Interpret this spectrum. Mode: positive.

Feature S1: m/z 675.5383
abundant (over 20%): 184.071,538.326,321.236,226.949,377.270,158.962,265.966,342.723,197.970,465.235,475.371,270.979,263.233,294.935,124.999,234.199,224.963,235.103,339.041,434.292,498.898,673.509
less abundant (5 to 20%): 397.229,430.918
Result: Likely the lipid SM 32:1;O2 (C37H75N2O6P, [M+H]+). It comes off at 49.9 min.

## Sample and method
Organism: Homo sapiens
Instrument: maXis
Study design: Sputum samples from people with cystic fibrosis are compared with samples from non-CF (healthy) individuals by LC-MS/MS on a maXis instrument. The design supports a comparison of disease groups.
Run details: clinical group: cystic fibrosis; material: sputum; method: maXis instrument, HPLC
Title: CF sputum HPLC CF v non-CF maxis
Keywords: Cystic Fibrosis
